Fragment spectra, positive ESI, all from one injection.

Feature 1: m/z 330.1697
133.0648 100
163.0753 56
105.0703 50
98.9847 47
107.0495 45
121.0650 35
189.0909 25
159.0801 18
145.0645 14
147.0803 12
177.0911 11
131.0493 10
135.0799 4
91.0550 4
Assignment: [M+NH4]+ of C19H20O4; a weak lead is c1cc(OCC2CO2)ccc1Cc1ccc(OCC2CO2)cc1 or something close to it. It comes off at 4.3 min.
Possible structures for C19H20O4 [M+NH4]+ (probability): 0.15 c1cc(OCC2CO2)ccc1Cc1ccc(OCC2CO2)cc1 | 0.12 c1ccc(OCC2CO2)c(Cc2ccccc2OCC2CO2)c1 | 0.07 c1ccc(OCC2CO2)c(Cc2ccc(OCC3CO3)cc2)c1 | 0.66 something else
Peak formulas, by exact mass: 105.0703 C8H9+ | 107.0495 C7H7O+ | 121.0650 C8H9O+ | 131.0493 C9H7O+ | 133.0648 C9H9O+ | 145.0645 C10H9O+ | 147.0803 C10H11O+ | 159.0801 C11H11O+ | 163.0753 C10H11O2+ | 177.0911 C11H13O2+ | 189.0909 C12H13O2+

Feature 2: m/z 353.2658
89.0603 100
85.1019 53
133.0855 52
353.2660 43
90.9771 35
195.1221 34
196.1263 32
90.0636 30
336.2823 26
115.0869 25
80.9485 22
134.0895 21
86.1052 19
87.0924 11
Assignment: Fragments with one fitting formula: 115.0869 C5H11N2O+, 89.0603 C4H9O2+, 87.0924 C4H11N2+, 85.1019 C6H13+. Possible markers: 89.0603 (polyethylene glycol unit). It comes off at 4.3 min.

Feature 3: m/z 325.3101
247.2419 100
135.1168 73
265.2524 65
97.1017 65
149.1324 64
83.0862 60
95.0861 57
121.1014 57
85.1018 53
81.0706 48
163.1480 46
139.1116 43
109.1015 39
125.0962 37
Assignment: Composition C21H41O2+; not identified further. Likely class: Fatty Acyls. It comes off at 4.3 min.
Peak formulas, by exact mass: 81.0706 C6H9+ | 83.0862 C6H11+ | 85.1018 C6H13+ | 95.0861 C7H11+ | 97.1017 C7H13+ | 109.1015 C8H13+ | 121.1014 C9H13+ | 125.0962 C8H13O+ | 135.1168 C10H15+ | 139.1116 C9H15O+ | 149.1324 C11H17+ | 163.1480 C12H19+

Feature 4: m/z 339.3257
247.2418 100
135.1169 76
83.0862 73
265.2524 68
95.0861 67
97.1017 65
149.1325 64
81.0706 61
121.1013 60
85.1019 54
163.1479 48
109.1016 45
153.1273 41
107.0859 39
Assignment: Composition C22H43O2+; not identified further. Likely class: Fatty Acyls. It comes off at 4.3 min.
Peak formulas, by exact mass: 81.0706 C6H9+ | 83.0862 C6H11+ | 85.1019 C6H13+ | 95.0861 C7H11+ | 97.1017 C7H13+ | 107.0859 C8H11+ | 109.1016 C8H13+ | 121.1013 C9H13+ | 135.1169 C10H15+ | 149.1325 C11H17+ | 153.1273 C10H17O+ | 163.1479 C12H19+

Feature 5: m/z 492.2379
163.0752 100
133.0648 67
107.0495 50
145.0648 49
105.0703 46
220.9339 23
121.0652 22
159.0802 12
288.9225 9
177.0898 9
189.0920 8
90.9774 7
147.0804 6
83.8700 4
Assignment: Ion C29H34NO6+, likely [M+NH4]+ of C29H30O6; structure open. Likely class: Benzene and substituted derivatives. It comes off at 4.3 min.
Possible structures for C29H30O6 [M+NH4]+ (probability): 0.09 c1ccc(OCC2CO2)c(Cc2cccc(Cc3ccccc3OCC3CO3)c2OCC2CO2)c1 | 0.06 CC(c1ccc(OCC2CO2)cc1)(c1ccc(OCC2CO2)cc1)c1ccc(OCC2CO2)cc1 | 0.04 c1cc(OCC2CO2)ccc1Cc1ccc(Cc2ccc(OCC3CO3)cc2)c(OCC2CO2)c1 | 0.81 something else
Peak formulas, by exact mass: 105.0703 C8H9+ | 107.0495 C7H7O+ | 121.0652 C8H9O+ | 133.0648 C9H9O+ | 145.0648 C10H9O+ | 147.0804 C10H11O+ | 159.0802 C11H11O+ | 163.0752 C10H11O2+ | 189.0920 C12H13O2+

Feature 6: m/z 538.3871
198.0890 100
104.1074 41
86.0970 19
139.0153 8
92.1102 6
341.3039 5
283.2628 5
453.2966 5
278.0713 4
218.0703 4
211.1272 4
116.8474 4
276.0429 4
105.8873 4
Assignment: Ion C27H57NO7P+, likely [M+H]+ of C27H56NO7P; structure open. It comes off at 4.4 min.
Possible structures (probability): 0.07 CCCCCCCCCCCCCCCCOCC(COP(=O)([O-])OCCC[N+](C)(C)C)OC(C)=O as [M+H]+ | 0.04 CCCCCCCCCCCCCCCCOCC(COP(=O)(OC)OCC[N+](C)(C)C)OC(C)=O as [M]+ | 0.04 CCCCCCCCCCCCCCCCCC(=O)OCC(O)COP(=O)([O-])OCCC[N+](C)(C)C as [M+H]+ | 0.85 something else
Peak formulas, by exact mass: 86.0970 C5H12N+ | 104.1074 C5H14NO+ | 139.0153 C3H8O4P+ | 198.0890 C6H17NO4P+

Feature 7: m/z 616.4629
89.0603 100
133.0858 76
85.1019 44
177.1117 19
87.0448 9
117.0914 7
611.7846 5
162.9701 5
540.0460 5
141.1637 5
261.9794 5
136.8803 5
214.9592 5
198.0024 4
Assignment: [M+NH4]+ of C30H62O11; a weak lead is CCCCCCCCCCOCCOCCOCCOCCOCCOCCOCCOCCOCCOCCO or something close to it. It comes off at 4.4 min.
Possible structures for C30H62O11 [M+NH4]+ (probability): 0.36 CCCCCCCCCCOCCOCCOCCOCCOCCOCCOCCOCCOCCOCCO | 0.64 something else
Peak formulas, by exact mass: 85.1019 C6H13+ | 87.0448 C4H7O2+ | 89.0603 C4H9O2+ | 117.0914 C6H13O2+ | 133.0858 C6H13O3+ | 141.1637 C10H21+

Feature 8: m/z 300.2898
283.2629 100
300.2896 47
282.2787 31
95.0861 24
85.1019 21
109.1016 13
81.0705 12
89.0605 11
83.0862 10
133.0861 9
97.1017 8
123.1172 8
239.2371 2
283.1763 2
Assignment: Composition C18H38NO2+; not identified further. It comes off at 4.4 min.

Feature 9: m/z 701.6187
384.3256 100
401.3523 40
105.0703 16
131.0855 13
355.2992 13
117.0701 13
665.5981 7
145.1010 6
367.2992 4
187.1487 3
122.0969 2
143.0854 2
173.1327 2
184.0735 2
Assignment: Best ion formula, uncertain: C44H81N2O4+. It comes off at 4.5 min.
Possible structures for C44H80N2O4 [M+H]+ (probability): 0.33 CCCCCCC(O)CCCCCCCCCCC(=O)NCc1cccc(CNC(=O)CCCCCCCCCCC(O)CCCCCC)c1 | 0.67 something else
Peak formulas, by exact mass: 105.0703 C8H9+ | 117.0701 C9H9+ | 131.0855 C10H11+ | 145.1010 C11H13+

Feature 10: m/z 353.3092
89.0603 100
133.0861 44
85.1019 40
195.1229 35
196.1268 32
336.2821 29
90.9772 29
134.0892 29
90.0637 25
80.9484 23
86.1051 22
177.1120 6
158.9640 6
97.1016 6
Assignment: Fragments with one fitting formula: 133.0861 C6H13O3+, 97.1016 C7H13+, 89.0603 C4H9O2+, 85.1019 C6H13+. Possible markers: 133.0861 (polyethylene glycol unit), 89.0603 (polyethylene glycol unit). It comes off at 4.5 min.

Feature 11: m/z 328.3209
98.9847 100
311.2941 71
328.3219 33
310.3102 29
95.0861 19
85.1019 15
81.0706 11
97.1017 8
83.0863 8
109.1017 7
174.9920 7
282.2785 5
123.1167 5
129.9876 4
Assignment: Composition C20H42NO2+; not identified further. It comes off at 4.5 min.

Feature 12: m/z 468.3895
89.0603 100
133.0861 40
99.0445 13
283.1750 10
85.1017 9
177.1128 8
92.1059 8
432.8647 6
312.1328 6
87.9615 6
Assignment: Ion C24H54NO7+, likely [M+NH4]+ of C24H50O7; structure open. Likely class: Organooxygen compounds. It comes off at 4.5 min.
Possible structures for C24H50O7 [M+NH4]+ (probability): 0.20 Hexaethylene glycol monododecyl ether, CCCCCCCCCCCCOCCOCCOCCOCCOCCOCCO | 0.05 CCCCCCCCCCC(C)OCCOCCOCCOCCOCCOCCO (in silico) | 0.75 something else
Peak formulas, by exact mass: 85.1017 C6H13+ | 99.0445 C5H7O2+

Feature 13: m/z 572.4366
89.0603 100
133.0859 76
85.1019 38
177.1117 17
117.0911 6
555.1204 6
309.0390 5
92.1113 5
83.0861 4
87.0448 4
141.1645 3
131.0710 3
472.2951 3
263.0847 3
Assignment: [M+NH4]+ of C28H58O10; a weak lead is CCCCCCCCCCOCCOCCOCCOCCOCCOCCOCCOCCOCCO or something close to it. It comes off at 4.6 min.
Possible structures for C28H58O10 [M+NH4]+ (probability): 0.32 CCCCCCCCCCOCCOCCOCCOCCOCCOCCOCCOCCOCCO | 0.04 CC(C)CCCCCCCOCCOCCOCCOCCOCCOCCOCCOCCOCCO | 0.64 something else
Peak formulas, by exact mass: 83.0861 C6H11+ | 85.1019 C6H13+ | 89.0603 C4H9O2+ | 117.0911 C6H13O2+ | 133.0859 C6H13O3+

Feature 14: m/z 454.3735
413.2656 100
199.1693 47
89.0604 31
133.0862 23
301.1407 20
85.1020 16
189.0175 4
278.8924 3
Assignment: Fragments with one fitting formula: 133.0862 C6H13O3+, 89.0604 C4H9O2+, 85.1020 C6H13+. Possible markers: 133.0862 (polyethylene glycol unit), 89.0604 (polyethylene glycol unit). It comes off at 4.7 min.

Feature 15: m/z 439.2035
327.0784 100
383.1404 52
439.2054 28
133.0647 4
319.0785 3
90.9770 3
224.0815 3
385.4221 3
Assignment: [M+H]+ of C26H31O4P; a weak lead is bis(2-tert-butylphenyl) phenyl phosphate, CC(C)(C)c1ccccc1OP(=O)(Oc1ccccc1)Oc1ccccc1C(C)(C)C or something close to it. It comes off at 4.7 min.
Possible structures for C26H31O4P [M+H]+ (probability): 0.18 bis(2-tert-butylphenyl) phenyl phosphate, CC(C)(C)c1ccccc1OP(=O)(Oc1ccccc1)Oc1ccccc1C(C)(C)C | 0.05 bis(4-tert-butylphenyl) phenyl phosphate, CC(C)(C)c1ccc(OP(=O)(Oc2ccccc2)Oc2ccc(C(C)(C)C)cc2)cc1 | 0.04 bis(2-butan-2-ylphenyl) phenyl phosphate, CCC(C)c1ccccc1OP(=O)(Oc1ccccc1)Oc1ccccc1C(C)CC | 0.73 something else
Peak formulas, by exact mass: 133.0647 C9H9O+ | 327.0784 C18H16O4P+ | 439.2054 C26H32O4P+ (precursor)

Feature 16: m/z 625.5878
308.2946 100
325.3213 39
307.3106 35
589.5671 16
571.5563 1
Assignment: Composition C38H77N2O4+; not identified further. It comes off at 4.8 min.

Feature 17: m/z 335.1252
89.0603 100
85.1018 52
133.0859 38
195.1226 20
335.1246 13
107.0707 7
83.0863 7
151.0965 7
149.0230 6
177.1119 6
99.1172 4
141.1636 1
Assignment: [M+Na]+ of C19H20O4; a weak lead is c1cc(OCC2CO2)ccc1Cc1ccc(OCC2CO2)cc1 or something close to it. This ion alone may not settle the call. It comes off at 4.8 min.
Peak formulas, by exact mass: 83.0863 C6H11+ | 85.1018 C6H13+ | 107.0707 C4H11O3+ | 149.0230 C8H5O3+ | 335.1246 C19H20NaO4+ (precursor)

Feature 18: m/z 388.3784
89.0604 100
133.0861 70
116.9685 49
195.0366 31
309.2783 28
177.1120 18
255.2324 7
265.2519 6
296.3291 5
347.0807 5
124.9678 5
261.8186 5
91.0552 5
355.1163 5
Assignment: Fragments with one fitting formula: 133.0861 C6H13O3+, 89.0604 C4H9O2+. Possible markers: 133.0861 (polyethylene glycol unit), 89.0604 (polyethylene glycol unit). It comes off at 4.9 min.

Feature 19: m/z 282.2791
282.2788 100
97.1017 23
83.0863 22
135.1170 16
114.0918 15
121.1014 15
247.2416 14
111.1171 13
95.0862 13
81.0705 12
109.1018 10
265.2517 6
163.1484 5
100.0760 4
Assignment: Tentatively the lipid FA 18:1 amide (C18H35NO, [M+H]+). It comes off at 4.9 min.
Peak formulas, by exact mass: 81.0705 C6H9+ | 83.0863 C6H11+ | 95.0862 C7H11+ | 97.1017 C7H13+ | 100.0760 C5H10NO+ | 109.1018 C8H13+ | 111.1171 C8H15+ | 114.0918 C6H12NO+ | 121.1014 C9H13+ | 135.1170 C10H15+ | 282.2788 C18H36NO+ (precursor)

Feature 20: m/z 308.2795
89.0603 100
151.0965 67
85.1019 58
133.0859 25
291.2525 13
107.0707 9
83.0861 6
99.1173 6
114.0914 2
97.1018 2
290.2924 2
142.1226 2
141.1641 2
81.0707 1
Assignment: [M+NH4]+ of C16H34O4; a weak lead is 2-[2-(2-decoxyethoxy)ethoxy]ethanol, CCCCCCCCCCOCCOCCOCCO or something close to it. It comes off at 4.9 min.
Possible structures for C16H34O4 [M+NH4]+ (probability): 0.44 2-[2-(2-decoxyethoxy)ethoxy]ethanol, CCCCCCCCCCOCCOCCOCCO | 0.11 2-[2-[2-(8-methylnonoxy)ethoxy]ethoxy]ethanol, CC(C)CCCCCCCOCCOCCOCCO | 0.45 something else
Peak formulas, by exact mass: 83.0861 C6H11+ | 85.1019 C6H13+ | 99.1173 C7H15+ | 107.0707 C4H11O3+ | 151.0965 C6H15O4+

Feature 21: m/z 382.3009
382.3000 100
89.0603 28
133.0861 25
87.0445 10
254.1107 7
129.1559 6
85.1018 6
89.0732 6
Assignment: Fragments with one fitting formula: 133.0861 C6H13O3+, 89.0603 C4H9O2+, 87.0445 C4H7O2+, 85.1018 C6H13+. Possible markers: 133.0861 (polyethylene glycol unit), 89.0603 (polyethylene glycol unit). It comes off at 4.9 min.

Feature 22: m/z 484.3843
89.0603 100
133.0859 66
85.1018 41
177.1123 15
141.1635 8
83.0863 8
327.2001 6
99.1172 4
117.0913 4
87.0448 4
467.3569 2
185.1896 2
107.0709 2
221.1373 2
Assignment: [M+NH4]+ of C24H50O8; a weak lead is CCCCCCCCCCOCCOCCOCCOCCOCCOCCOCCO or something close to it. It comes off at 4.9 min.
Possible structures for C24H50O8 [M+NH4]+ (probability): 0.54 CCCCCCCCCCOCCOCCOCCOCCOCCOCCOCCO | 0.46 something else
Peak formulas, by exact mass: 83.0863 C6H11+ | 85.1018 C6H13+ | 89.0603 C4H9O2+ | 99.1172 C7H15+ | 117.0913 C6H13O2+ | 133.0859 C6H13O3+ | 141.1635 C10H21+ | 177.1123 C8H17O4+

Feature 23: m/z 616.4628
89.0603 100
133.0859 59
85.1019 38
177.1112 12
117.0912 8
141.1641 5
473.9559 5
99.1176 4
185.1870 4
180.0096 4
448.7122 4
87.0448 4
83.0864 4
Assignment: [M+NH4]+ of C30H62O11; a weak lead is CCCCCCCCCCOCCOCCOCCOCCOCCOCCOCCOCCOCCOCCO or something close to it. It comes off at 5.0 min.
Possible structures for C30H62O11 [M+NH4]+ (probability): 0.37 CCCCCCCCCCOCCOCCOCCOCCOCCOCCOCCOCCOCCOCCO | 0.63 something else
Peak formulas, by exact mass: 85.1019 C6H13+ | 89.0603 C4H9O2+ | 99.1176 C7H15+ | 117.0912 C6H13O2+ | 133.0859 C6H13O3+ | 141.1641 C10H21+

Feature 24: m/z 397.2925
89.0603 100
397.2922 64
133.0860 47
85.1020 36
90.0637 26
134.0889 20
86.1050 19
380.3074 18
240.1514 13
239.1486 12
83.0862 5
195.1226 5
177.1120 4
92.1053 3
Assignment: Fragments with one fitting formula: 133.0860 C6H13O3+, 89.0603 C4H9O2+, 85.1020 C6H13+, 83.0862 C6H11+. Possible markers: 133.0860 (polyethylene glycol unit), 89.0603 (polyethylene glycol unit). It comes off at 5.0 min.

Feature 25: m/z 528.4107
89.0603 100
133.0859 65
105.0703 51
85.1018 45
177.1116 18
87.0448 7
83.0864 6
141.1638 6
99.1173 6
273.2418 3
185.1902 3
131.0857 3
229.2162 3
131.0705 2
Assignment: Ion C26H58NO9+, likely [M+NH4]+ of C26H54O9; structure open. Likely class: Organooxygen compounds. It comes off at 5.0 min.
Possible structures for C26H54O9 [M+NH4]+ (probability): 0.50 CCCCCCCCCCOCCOCCOCCOCCOCCOCCOCCOCCO | 0.04 CC(C)CCCCCCCOCCOCCOCCOCCOCCOCCOCCOCCO | 0.46 something else
Peak formulas, by exact mass: 83.0864 C6H11+ | 85.1018 C6H13+ | 87.0448 C4H7O2+ | 89.0603 C4H9O2+ | 99.1173 C7H15+ | 105.0703 C8H9+ | 133.0859 C6H13O3+ | 141.1638 C10H21+

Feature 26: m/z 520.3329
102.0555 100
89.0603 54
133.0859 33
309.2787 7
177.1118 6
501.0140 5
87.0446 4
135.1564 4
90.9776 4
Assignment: Best ion formula, uncertain: C22H50NO12+. It comes off at 5.0 min.
Peak formulas, by exact mass: 89.0603 C4H9O2+ | 133.0859 C6H13O3+

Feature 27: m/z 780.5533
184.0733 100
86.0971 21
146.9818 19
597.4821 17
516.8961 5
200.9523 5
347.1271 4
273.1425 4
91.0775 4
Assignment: Probably PC 36:5, C44H78NO8P, as [M+H]+. It comes off at 5.1 min.
Peak formulas, by exact mass: 86.0971 C5H12N+ | 184.0733 C5H15NO4P+ | 347.1271 C15H24O7P+

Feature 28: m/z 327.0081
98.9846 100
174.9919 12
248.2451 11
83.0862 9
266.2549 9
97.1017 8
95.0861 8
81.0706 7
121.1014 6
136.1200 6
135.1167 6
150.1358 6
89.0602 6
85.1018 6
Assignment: Best ion formula, uncertain: C9H19Cl3O4P+. Likely class: Organic phosphoric acids and derivatives. It comes off at 5.1 min.
Peak formulas, by exact mass: 81.0706 C6H9+ | 83.0862 C6H11+ | 85.1018 C6H13+ | 95.0861 C7H11+ | 97.1017 C7H13+ | 121.1014 C9H13+ | 174.9919 C3H9ClO4P+

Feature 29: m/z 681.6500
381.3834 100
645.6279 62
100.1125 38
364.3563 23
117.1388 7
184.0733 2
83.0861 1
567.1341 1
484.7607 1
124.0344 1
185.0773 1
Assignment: Fragments with one fitting formula: 117.1388 C6H17N2+, 100.1125 C6H14N+. It comes off at 5.1 min.

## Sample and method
Species: Homo sapiens
Instrument: Exactive (Thermo Scientific)
Preparation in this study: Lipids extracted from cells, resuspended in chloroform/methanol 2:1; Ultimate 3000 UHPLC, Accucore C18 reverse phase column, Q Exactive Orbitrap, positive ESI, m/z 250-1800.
This injection: treatment: palmitate; material: hepatoma cells; extract: chloroform/methanol; strain: HepG2
Study: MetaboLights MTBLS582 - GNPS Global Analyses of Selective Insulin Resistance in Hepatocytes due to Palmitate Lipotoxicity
Keywords: Homo sapiens
Repository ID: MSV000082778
